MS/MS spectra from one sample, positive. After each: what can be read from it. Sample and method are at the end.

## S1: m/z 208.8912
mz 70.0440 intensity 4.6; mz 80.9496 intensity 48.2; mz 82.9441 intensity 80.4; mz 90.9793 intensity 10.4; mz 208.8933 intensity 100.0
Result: Reads as inorganic or metal-containing ion. Eluted at 1.3 min.

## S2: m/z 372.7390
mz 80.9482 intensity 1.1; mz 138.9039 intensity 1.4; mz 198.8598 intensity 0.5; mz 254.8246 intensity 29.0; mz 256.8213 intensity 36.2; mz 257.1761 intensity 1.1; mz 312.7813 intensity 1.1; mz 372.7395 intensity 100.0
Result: Reads as inorganic or metal-containing ion. Eluted at 1.3 min.

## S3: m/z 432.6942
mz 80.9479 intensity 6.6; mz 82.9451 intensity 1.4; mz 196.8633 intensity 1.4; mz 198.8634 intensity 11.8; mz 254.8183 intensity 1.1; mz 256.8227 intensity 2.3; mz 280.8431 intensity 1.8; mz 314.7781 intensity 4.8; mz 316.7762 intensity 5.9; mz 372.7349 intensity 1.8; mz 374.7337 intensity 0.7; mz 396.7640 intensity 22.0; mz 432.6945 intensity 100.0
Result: Reads as inorganic or metal-containing ion. Eluted at 1.3 min.

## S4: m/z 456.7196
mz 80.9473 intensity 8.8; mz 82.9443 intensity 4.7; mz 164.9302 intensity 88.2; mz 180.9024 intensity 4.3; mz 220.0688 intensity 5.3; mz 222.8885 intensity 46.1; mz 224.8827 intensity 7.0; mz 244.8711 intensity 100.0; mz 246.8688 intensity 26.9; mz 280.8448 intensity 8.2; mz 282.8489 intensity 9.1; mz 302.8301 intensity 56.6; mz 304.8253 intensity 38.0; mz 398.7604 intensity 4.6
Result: Reads as inorganic or metal-containing ion. Eluted at 1.3 min.

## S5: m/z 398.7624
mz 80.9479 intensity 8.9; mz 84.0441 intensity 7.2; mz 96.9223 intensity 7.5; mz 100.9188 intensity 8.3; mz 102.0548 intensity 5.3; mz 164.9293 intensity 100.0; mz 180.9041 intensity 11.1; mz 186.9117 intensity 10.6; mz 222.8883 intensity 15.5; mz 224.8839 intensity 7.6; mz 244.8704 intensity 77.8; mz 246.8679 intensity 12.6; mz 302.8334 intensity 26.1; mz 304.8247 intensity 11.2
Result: Reads as inorganic or metal-containing ion. Eluted at 1.3 min.

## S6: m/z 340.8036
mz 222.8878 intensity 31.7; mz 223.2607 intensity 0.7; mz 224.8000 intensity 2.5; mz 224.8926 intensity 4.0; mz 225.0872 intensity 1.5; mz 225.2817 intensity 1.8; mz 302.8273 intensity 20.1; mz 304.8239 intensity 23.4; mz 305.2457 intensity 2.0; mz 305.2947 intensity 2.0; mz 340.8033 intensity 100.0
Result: Reads as inorganic or metal-containing ion. A better scan would help confirm this. Eluted at 1.3 min.

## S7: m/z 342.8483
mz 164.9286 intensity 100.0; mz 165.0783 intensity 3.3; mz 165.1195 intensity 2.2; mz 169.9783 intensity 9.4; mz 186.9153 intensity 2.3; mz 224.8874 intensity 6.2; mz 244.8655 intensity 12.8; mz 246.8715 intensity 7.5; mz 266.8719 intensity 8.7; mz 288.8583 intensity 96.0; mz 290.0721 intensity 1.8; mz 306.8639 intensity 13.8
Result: Reads as inorganic or metal-containing ion. Eluted at 1.3 min.

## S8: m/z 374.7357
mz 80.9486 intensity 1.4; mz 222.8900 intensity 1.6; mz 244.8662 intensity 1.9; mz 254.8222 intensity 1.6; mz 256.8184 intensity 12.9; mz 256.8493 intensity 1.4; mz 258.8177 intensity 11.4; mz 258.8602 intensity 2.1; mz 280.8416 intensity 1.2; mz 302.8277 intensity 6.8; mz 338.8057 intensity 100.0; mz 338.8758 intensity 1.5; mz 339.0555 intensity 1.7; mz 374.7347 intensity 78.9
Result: Reads as inorganic or metal-containing ion. Eluted at 1.3 min.

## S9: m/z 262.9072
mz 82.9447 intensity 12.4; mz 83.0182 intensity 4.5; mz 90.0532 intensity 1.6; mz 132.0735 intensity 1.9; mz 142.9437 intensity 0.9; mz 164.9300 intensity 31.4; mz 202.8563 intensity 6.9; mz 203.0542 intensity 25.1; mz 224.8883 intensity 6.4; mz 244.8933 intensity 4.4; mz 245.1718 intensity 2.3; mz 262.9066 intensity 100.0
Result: Reads as inorganic or metal-containing ion. Eluted at 1.3 min.

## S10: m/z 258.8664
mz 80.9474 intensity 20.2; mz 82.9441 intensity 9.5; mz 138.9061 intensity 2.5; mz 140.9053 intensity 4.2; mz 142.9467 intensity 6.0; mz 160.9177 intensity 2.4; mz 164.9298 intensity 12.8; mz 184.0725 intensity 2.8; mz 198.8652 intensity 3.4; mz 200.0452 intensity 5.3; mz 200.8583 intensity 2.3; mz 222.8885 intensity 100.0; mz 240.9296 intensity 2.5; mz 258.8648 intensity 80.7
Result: Reads as inorganic or metal-containing ion. Eluted at 1.5 min.

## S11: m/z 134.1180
mz 56.0494 intensity 12.8 <C3H6N+>; mz 58.0669 intensity 1.9; mz 59.0507 intensity 5.2; mz 76.0716 intensity 7.4; mz 81.0685 intensity 3.4; mz 88.0185 intensity 4.0; mz 92.0585 intensity 5.1; mz 98.0961 intensity 100.0 <C6H12N+>; mz 116.1049 intensity 19.3; mz 134.1184 intensity 31.4 <C6H16NO2+ precursor>
Result: Tentatively Diisopropanolamine, CC(O)CNCC(C)O (C6H15NO2, [M+H]+). Class: Organooxygen compounds. A better scan would help confirm this. Eluted at 1.5 min.
Possible structures for C6H15NO2 [M+H]+ (probability): Diisopropanolamine, CC(O)CNCC(C)O, p=64%; 3-aminohexane-2,4-diol, CCC(O)C(N)C(C)O, p=4%; not listed, p=32%

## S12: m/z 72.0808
mz 55.0542 intensity 100.0 <C4H7+>; mz 55.0910 intensity 1.2; mz 56.0492 intensity 2.9; mz 57.0581 intensity 20.2; mz 72.0814 intensity 40.4 <C4H10N+ precursor>
Result: Ion formula C4H10N+; adduct and structure open. A better scan would help confirm this. Eluted at 1.7 min.

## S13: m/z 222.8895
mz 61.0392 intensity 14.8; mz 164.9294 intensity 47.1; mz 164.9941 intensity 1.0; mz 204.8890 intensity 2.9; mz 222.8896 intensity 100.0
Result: Reads as inorganic or metal-containing ion. Eluted at 1.7 min.

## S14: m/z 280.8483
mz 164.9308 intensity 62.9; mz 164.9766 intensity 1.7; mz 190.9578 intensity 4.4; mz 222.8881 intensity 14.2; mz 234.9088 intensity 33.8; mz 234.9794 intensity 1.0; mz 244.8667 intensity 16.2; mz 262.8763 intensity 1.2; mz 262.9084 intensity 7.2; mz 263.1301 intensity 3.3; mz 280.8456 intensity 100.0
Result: Reads as inorganic or metal-containing ion. Eluted at 1.7 min.

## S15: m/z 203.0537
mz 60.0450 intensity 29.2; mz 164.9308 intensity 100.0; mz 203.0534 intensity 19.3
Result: Reads as inorganic or metal-containing ion. A better scan would help confirm this. Eluted at 1.7 min.

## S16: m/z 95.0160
mz 58.9534 intensity 1.0; mz 62.9903 intensity 23.3 <CH3OS+>; mz 63.0830 intensity 0.7; mz 63.9957 intensity 2.5; mz 64.9701 intensity 11.9 <HO2S+>; mz 74.9990 intensity 3.9; mz 76.9632 intensity 0.5; mz 76.9994 intensity 2.0; mz 79.9933 intensity 19.4; mz 92.9890 intensity 1.0; mz 95.0160 intensity 100.0 <C2H7O2S+ precursor>
Result: Best ion formula, uncertain: C2H7O2S+. This spectrum alone may not be enough to confirm it. Eluted at 1.7 min.
Possible structures for C2H6O2S [M+H]+ (probability): Methylsulfonylmethane, CS(C)(=O)=O, p=41%; methyl methanesulfinate, COS(C)=O, p=4%; not listed, p=55%

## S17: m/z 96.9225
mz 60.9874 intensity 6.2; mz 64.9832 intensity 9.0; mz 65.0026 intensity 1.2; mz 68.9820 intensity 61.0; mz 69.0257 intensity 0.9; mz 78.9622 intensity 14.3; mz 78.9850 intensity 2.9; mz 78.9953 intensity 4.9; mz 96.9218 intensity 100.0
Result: Reads as inorganic or metal-containing ion. Eluted at 1.8 min.

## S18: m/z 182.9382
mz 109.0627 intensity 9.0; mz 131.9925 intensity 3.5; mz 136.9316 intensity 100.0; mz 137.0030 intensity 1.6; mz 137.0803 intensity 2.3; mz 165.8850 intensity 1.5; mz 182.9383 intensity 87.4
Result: Best ion formula, uncertain: C5H2ClNaO2P+. Eluted at 1.8 min.

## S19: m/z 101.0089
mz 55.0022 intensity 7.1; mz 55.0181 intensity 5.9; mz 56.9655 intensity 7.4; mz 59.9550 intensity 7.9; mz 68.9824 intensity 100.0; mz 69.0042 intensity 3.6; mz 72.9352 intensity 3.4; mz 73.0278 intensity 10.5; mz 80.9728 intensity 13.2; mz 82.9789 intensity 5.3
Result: Reads as inorganic or metal-containing ion. Eluted at 1.8 min.

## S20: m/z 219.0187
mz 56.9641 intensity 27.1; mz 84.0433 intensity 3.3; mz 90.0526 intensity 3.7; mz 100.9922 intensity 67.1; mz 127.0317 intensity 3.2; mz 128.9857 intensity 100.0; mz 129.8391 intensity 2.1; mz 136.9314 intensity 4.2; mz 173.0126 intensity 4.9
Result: Probably not a sample metabolite as such: calcium adduct ion, CaC6H11O6+. Eluted at 1.9 min.

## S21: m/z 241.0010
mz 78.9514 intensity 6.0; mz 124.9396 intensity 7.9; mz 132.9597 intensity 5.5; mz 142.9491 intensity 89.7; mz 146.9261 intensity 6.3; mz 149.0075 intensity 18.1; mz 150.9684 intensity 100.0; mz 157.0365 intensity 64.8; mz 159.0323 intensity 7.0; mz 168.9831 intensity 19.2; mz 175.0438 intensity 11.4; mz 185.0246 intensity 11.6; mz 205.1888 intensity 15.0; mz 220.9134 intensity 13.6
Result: Reads as inorganic or metal-containing ion. Eluted at 1.9 min.

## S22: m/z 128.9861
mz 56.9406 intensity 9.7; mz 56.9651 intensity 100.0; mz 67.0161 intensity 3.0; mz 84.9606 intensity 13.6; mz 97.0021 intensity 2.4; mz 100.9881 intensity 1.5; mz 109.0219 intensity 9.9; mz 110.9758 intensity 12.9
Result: Reads as inorganic or metal-containing ion. Eluted at 1.9 min.

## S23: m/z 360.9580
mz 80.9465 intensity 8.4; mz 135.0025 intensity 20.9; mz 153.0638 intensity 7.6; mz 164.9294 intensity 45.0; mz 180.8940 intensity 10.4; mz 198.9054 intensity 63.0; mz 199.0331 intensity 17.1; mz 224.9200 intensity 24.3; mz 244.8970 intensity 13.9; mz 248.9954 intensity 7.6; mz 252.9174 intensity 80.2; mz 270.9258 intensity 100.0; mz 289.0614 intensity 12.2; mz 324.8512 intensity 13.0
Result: Reads as inorganic or metal-containing ion. Eluted at 1.9 min.

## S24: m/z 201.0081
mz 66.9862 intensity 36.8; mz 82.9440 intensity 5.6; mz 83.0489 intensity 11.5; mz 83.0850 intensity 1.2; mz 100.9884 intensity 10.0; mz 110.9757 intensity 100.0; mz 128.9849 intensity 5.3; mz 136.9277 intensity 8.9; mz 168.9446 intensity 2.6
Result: Reads as inorganic or metal-containing ion. Eluted at 2.0 min.

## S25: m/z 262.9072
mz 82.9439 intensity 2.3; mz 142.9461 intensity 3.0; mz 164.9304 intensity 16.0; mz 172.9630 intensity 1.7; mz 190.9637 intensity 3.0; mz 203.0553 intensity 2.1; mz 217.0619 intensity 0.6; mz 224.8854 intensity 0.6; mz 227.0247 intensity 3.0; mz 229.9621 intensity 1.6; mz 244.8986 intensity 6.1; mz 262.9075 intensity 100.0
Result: Reads as inorganic or metal-containing ion. Eluted at 2.0 min.

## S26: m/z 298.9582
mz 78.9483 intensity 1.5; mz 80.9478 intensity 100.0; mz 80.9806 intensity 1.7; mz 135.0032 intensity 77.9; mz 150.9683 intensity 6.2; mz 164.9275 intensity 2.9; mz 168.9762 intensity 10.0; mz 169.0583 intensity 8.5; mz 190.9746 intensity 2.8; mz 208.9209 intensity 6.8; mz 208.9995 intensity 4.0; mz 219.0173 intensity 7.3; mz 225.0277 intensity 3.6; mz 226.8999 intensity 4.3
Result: Reads as inorganic or metal-containing ion. A better scan would help confirm this. Eluted at 2.0 min.

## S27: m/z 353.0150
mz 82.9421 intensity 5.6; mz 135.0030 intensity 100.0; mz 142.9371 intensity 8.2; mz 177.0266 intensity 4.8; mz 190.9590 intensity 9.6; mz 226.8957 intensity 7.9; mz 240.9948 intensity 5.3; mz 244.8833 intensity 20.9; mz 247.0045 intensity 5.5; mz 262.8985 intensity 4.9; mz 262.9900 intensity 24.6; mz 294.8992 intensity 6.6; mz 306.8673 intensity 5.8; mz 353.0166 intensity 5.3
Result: Reads as inorganic or metal-containing ion. A better scan would help confirm this. Eluted at 2.0 min.

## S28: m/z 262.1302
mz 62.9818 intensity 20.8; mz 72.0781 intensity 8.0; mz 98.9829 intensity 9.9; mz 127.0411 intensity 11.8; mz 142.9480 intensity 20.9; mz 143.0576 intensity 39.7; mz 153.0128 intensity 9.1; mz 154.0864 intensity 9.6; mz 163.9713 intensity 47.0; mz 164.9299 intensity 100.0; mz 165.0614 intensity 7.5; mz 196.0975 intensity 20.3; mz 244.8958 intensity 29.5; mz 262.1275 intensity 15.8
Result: Best ion formula, uncertain: C11H20NO6+. A better scan would help confirm this. Some main peaks are unassigned, so the spectrum may be mixed. Eluted at 2.0 min.

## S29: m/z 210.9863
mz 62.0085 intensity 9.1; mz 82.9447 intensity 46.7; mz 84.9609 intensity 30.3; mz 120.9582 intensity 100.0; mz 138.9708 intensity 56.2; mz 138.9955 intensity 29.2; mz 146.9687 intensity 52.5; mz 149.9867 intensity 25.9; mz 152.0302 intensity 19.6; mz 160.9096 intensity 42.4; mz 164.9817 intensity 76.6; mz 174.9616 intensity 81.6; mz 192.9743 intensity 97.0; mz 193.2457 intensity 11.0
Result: Reads as inorganic or metal-containing ion. Eluted at 2.1 min.

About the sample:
Organism or sample type: Mus musculus
MS platform: 6545 Q-TOF LC/MS
Study design: Bronchoalveolar lavage fluid from mice with or without induced acute respiratory distress syndrome (ARDS) was profiled by untargeted metabolomics. ARDS mice were treated with engineered extracellular vesicles carrying IL10 or IL4, compared with LPS-only and sham groups and healthy controls.
Health: ARDS model
Material: bronchoalveolar lavage fluid
Latitude and longitude as deposited: 40.00 N, 83.02 W
Treatment: LPS-induced ARDS, no EV
Extract: chloroform-methanol-water (1:3:1)
Dataset: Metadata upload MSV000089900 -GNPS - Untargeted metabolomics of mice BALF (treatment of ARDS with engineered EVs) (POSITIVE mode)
Tags: BALF, Mouse, ARDS, Extracellular vesicles
